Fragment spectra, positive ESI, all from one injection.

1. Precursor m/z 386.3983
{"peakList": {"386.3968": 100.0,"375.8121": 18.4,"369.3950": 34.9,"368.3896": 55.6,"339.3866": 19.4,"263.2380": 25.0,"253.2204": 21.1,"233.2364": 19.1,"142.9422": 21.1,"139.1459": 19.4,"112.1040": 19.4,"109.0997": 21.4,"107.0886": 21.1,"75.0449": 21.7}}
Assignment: Tentative composition C24H52NO2+. Elutes at 7.8 min.

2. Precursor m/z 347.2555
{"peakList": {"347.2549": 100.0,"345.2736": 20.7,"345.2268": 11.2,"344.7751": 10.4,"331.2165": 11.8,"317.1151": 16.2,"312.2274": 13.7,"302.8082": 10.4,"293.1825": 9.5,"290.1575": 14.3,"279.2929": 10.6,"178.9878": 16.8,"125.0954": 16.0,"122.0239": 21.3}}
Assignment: Tentative composition C20H36NaO3+. This ion alone may not settle the call. Much of the strong signal is not assigned to this ion. Elutes at 7.8 min.

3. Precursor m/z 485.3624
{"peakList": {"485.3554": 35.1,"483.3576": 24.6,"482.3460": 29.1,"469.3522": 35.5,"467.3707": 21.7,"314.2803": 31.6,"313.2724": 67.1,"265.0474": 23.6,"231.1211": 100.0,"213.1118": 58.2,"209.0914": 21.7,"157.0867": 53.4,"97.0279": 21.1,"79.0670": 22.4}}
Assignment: Tentative composition C31H49O4+. Much of the strong signal is not assigned to this ion. Elutes at 7.9 min.

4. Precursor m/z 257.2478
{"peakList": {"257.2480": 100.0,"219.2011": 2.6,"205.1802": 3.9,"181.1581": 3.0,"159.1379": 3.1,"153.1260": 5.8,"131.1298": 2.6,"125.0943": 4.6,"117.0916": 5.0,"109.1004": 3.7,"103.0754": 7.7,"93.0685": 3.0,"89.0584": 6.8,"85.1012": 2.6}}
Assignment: Ion formula C16H33O2+; adduct and structure open. Elutes at 7.9 min.

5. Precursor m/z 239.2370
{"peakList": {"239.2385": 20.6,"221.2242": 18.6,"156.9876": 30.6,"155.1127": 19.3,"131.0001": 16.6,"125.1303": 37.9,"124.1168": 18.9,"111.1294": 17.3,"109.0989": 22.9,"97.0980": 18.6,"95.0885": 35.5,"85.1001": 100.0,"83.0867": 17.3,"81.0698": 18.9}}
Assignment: Ion C16H31O+, likely [M+H]+ of C16H30O; structure open. Much of the strong signal is not assigned to this ion. Elutes at 7.9 min.

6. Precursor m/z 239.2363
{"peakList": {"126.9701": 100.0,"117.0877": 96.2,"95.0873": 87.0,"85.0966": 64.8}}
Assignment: Tentative composition C16H31O+. Elutes at 7.9 min.

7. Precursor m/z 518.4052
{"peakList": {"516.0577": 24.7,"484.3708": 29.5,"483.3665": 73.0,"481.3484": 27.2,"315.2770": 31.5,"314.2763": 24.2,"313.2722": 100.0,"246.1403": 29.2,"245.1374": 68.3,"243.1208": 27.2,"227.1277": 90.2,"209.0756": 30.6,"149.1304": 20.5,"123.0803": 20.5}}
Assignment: Tentative composition C28H56NO7+. Elutes at 8.0 min.

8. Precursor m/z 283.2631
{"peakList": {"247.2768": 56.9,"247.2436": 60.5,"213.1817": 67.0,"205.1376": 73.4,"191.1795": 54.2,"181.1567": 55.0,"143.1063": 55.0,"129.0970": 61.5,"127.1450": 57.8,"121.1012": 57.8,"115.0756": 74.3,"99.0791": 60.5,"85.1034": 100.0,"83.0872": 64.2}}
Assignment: Ion formula C18H35O2+; adduct and structure open. Much of the strong signal is not assigned to this ion. Elutes at 8.0 min.

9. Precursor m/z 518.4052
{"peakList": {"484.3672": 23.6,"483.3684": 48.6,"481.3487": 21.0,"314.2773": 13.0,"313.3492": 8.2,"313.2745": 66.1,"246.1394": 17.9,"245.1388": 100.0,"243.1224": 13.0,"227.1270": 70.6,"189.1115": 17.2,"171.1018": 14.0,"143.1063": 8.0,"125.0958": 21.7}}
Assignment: Tentative composition C28H56NO7+. Elutes at 8.0 min.
Annotated peaks: m/z 125.0958 C8H13O+; m/z 143.1063 C8H15O2+; m/z 171.1018 C9H15O3+; m/z 189.1115 C9H17O4+; m/z 227.1270 C12H19O4+; m/z 243.1224 C12H19O5+; m/z 245.1388 C12H21O5+; m/z 313.2745 C19H37O3+; m/z 483.3684 C28H51O6+ loss of H2O + NH3

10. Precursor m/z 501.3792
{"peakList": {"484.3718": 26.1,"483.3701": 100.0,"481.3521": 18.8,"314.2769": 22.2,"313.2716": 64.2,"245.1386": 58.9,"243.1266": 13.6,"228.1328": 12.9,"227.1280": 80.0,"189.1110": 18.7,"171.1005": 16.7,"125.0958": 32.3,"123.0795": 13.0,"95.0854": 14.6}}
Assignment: Tentative composition C28H53O7+. Elutes at 8.1 min.
Annotated peaks: m/z 95.0854 C7H11+; m/z 123.0795 C8H11O+; m/z 125.0958 C8H13O+; m/z 171.1005 C9H15O3+; m/z 189.1110 C9H17O4+; m/z 227.1280 C12H19O4+; m/z 245.1386 C12H21O5+; m/z 313.2716 C19H37O3+; m/z 483.3701 C28H51O6+ loss of H2O

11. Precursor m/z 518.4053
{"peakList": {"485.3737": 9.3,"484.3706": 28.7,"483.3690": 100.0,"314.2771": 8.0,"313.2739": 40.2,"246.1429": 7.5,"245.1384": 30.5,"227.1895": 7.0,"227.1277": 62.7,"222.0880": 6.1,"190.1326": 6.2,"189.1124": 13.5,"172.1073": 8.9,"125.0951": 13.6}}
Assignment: Tentative composition C28H56NO7+. Elutes at 8.1 min.
Annotated peaks: m/z 125.0951 C8H13O+; m/z 189.1124 C9H17O4+; m/z 227.1277 C12H19O4+; m/z 245.1384 C12H21O5+; m/z 313.2739 C19H37O3+; m/z 483.3690 C28H51O6+ loss of H2O + NH3

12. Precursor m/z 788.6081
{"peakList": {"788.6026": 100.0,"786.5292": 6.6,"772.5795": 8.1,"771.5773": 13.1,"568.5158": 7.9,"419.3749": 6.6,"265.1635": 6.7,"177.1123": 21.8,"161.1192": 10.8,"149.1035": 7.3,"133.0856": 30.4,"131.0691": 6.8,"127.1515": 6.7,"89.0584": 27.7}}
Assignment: Tentative composition C40H86NO13+. Estimated probability 0.57. Elutes at 8.1 min.
Annotated peaks: m/z 89.0584 C4H9O2+; m/z 131.0691 C6H11O3+; m/z 133.0856 C6H13O3+; m/z 161.1192 C11H15N+•; m/z 177.1123 C8H17O4+; m/z 265.1635 C12H25O6+; m/z 771.5773 C40H83O13+ loss of NH3; m/z 772.5795 C39H82NO13+ loss of CH4; m/z 788.6026 C40H86NO13+ (precursor)

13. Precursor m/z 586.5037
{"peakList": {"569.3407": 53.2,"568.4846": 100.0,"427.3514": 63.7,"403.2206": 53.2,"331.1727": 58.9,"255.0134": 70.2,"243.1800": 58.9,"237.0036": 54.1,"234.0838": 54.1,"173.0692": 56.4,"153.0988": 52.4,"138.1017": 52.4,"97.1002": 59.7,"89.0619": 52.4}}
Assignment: Tentative composition C34H68NO6+. Much of the strong signal is not assigned to this ion. Elutes at 8.2 min.

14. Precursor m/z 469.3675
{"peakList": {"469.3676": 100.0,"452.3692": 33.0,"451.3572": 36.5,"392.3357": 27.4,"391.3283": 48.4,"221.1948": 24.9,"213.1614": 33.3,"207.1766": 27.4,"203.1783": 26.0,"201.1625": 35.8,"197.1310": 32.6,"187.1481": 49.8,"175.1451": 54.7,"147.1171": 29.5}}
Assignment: Ion formula C31H49O3+; adduct and structure open. Much of the strong signal is not assigned to this ion. Elutes at 8.3 min.

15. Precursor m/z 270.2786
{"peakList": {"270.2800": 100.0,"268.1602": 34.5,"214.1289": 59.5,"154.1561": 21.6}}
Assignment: Tentative composition C17H36NO+. Elutes at 8.5 min.

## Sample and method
Source given for the study: Homo sapiens
Mass spectrometer: maXis
Study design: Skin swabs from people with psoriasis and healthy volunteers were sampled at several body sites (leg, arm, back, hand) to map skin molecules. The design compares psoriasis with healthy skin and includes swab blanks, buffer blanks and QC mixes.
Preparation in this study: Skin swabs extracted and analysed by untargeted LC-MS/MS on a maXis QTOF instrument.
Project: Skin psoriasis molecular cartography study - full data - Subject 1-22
Keywords: Skin, Psoriasis
Repository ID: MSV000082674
